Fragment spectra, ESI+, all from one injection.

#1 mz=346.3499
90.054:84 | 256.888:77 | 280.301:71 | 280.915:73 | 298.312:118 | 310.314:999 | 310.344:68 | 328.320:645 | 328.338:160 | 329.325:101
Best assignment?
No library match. No formula scored well. Mass differences fit H2O to 328.338. Fragments with one fitting formula: 90.054 C3H8NO2+. RT = 787 s

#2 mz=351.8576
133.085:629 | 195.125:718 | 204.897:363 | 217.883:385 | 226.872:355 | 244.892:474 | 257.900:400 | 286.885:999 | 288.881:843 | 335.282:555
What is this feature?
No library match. No formula scored well. RT = 843 s

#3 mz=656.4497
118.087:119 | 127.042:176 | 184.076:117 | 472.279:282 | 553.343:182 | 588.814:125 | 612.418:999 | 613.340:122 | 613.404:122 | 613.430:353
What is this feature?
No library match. No formula scored well. Fragments with one fitting formula: 118.087 C5H12NO2+. RT = 704 s

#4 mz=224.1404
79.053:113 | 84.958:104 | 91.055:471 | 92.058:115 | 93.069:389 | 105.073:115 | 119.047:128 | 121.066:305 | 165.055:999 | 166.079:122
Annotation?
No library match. Ranked ion formulas (unconfirmed): C11H18N3O2+ (score 0.19, explains 62%). RT = 563 s

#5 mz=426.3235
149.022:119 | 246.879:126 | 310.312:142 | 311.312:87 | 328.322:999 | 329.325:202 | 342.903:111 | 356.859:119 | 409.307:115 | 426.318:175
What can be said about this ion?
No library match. Ranked ion formulas (unconfirmed): C24H44NO5+ (score 0.08, explains 29%). RT = 818 s

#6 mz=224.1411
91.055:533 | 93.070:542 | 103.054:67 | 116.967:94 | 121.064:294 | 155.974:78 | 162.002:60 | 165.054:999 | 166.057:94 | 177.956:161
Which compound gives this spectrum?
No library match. Ranked ion formulas (unconfirmed): C11H18N3O2+ (score 0.33, explains 56%). RT = 799 s

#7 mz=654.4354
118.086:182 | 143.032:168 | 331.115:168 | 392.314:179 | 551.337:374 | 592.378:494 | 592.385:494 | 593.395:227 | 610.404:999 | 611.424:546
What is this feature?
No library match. No formula scored well. Mass differences fit HNCO to 611.424. Fragments with one fitting formula: 118.086 C5H12NO2+. RT = 782 s

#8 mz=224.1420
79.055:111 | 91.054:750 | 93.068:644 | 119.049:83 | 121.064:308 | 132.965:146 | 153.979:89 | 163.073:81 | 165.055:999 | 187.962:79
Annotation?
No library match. Ranked ion formulas (unconfirmed): C11H18N3O2+ (score 0.32, explains 55%). Fragments with one fitting formula: 79.055 C6H7+. RT = 837 s

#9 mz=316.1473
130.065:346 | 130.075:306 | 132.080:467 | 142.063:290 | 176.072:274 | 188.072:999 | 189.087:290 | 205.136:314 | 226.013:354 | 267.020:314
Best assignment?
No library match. No formula scored well. RT = 479 s

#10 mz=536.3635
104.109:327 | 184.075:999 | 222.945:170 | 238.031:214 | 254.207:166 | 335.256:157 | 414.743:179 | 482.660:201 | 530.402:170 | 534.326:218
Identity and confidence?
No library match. Ranked ion formulas (unconfirmed): C30H50NO7+ (score 0.12, explains 40%). Fragments with one fitting formula: 104.109 C5H14NO+. RT = 762 s

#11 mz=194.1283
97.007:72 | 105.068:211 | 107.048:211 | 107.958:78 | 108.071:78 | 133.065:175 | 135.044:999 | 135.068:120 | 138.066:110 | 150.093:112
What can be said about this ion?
Best ion formula, uncertain: C10H16N3O+. The call may need more than this one scan. RT = 477 s

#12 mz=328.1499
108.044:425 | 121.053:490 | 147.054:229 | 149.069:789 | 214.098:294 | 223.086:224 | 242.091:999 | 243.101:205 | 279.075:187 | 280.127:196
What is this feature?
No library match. No formula scored well. RT = 478 s

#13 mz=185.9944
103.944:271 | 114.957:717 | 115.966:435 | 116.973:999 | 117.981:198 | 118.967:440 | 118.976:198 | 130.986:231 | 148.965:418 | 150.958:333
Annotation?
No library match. No formula scored well. RT = 732 s

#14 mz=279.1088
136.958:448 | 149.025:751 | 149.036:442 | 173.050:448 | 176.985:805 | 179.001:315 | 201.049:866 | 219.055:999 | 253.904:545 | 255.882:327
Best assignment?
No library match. No formula scored well. RT = 787 s

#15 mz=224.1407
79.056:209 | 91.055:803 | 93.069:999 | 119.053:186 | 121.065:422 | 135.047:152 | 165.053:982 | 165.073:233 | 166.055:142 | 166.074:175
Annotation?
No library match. Ranked ion formulas (unconfirmed): C11H18N3O2+ (score 0.17, explains 52%). Fragments with one fitting formula: 79.056 C6H7+. RT = 509 s
